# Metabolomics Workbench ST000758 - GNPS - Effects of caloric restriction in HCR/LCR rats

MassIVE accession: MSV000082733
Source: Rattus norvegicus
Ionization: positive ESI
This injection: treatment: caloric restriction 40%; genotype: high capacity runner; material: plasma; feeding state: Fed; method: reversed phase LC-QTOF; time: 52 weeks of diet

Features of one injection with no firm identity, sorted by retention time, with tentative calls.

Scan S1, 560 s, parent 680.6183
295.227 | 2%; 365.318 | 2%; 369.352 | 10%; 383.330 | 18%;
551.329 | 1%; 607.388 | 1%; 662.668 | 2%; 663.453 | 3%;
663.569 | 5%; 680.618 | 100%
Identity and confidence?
Candidate ion formulas, none certain: C42H82NO5+ (32% of fragment height).

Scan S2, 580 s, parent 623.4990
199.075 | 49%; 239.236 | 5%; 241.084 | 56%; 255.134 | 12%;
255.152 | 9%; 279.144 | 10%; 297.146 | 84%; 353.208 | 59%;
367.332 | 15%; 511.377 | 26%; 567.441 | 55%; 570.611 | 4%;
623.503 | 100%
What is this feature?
Tentative composition C41H67O4+. This ion alone may not settle the call.

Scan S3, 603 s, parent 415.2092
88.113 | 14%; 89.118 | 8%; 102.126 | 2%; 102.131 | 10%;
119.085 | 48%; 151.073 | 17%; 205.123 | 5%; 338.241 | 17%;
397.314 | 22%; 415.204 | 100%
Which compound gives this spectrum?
Low-mass fragments fit 119.085 C9H11+, 88.113 C5H14N+.

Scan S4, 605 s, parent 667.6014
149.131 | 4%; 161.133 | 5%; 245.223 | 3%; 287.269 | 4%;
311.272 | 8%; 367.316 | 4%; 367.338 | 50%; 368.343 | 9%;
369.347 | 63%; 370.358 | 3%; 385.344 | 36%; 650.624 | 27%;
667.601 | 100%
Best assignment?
Tentative composition C45H79O3+.

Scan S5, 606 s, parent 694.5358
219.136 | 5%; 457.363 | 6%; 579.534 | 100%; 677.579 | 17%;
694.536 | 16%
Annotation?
Tentative composition C37H77NO8P+. A better scan would help confirm this.

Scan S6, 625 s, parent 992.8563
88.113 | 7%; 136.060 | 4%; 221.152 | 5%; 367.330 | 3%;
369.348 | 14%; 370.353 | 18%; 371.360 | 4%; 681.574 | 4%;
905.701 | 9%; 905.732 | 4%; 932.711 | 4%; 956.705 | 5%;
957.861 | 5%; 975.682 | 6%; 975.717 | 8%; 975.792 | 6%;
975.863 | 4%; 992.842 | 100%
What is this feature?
Low-mass fragments fit 88.113 C5H14N+.

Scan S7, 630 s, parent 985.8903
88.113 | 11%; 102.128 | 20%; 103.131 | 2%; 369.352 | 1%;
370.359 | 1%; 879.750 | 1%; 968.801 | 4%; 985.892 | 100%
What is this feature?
Tentative composition C63H118NO6+. Class: Glycerolipids. What was isolated is the M+1 isotope of that ion.

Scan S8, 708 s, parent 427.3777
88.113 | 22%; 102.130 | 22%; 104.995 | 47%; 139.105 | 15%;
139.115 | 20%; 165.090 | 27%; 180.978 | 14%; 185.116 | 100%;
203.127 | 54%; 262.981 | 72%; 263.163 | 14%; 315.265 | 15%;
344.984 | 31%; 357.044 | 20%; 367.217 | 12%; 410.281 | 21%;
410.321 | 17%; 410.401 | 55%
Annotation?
Tentative composition C26H51O4+.

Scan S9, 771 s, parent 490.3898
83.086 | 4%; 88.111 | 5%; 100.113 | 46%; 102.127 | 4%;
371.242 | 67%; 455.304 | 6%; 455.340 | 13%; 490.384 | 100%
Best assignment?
Low-mass fragments fit 102.127 C6H16N+, 100.113 C6H14N+, 88.111 C5H14N+, 83.086 C6H11+.

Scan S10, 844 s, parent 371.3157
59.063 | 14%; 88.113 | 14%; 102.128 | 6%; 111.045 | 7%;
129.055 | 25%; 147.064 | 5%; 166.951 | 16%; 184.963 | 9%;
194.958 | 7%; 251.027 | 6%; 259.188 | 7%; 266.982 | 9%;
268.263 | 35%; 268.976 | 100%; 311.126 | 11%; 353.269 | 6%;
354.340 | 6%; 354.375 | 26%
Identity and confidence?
Low-mass fragments fit 129.055 C6H9O3+, 102.128 C6H16N+, 88.113 C5H14N+.

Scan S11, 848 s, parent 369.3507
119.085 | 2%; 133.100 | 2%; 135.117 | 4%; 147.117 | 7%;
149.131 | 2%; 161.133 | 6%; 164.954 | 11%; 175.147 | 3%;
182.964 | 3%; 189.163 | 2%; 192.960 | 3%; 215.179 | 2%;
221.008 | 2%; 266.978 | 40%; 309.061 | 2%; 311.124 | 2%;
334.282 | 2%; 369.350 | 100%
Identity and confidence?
Low-mass fragments fit 161.133 C12H17+, 147.117 C11H15+, 135.117 C10H15+, 133.100 C10H13+, 119.085 C9H11+.

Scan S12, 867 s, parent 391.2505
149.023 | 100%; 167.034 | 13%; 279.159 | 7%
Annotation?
Candidate ion formulas, none certain: C20H39O5S+ (70% of fragment height).

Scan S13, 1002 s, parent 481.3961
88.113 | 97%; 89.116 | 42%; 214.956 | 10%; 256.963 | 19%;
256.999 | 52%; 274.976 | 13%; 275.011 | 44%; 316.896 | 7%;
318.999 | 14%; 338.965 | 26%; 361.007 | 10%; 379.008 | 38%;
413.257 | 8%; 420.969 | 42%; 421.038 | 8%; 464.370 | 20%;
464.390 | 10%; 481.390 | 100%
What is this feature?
Losses from the precursor: NH3 to 464.370. Low-mass fragments fit 88.113 C5H14N+.

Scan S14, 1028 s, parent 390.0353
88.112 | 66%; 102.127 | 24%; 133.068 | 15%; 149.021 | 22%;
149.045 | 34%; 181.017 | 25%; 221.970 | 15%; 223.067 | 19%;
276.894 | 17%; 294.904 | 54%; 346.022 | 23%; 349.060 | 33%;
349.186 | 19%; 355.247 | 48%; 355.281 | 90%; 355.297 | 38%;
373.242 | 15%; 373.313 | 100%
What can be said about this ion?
Low-mass fragments fit 102.127 C6H16N+, 88.112 C5H14N+.

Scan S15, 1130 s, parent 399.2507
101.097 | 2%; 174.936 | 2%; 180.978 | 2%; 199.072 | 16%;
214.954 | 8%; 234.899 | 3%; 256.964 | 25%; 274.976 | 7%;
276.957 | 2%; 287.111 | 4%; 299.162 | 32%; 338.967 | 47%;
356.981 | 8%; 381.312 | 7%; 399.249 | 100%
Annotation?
Tentative composition C18H40O7P+. A better scan would help confirm this.
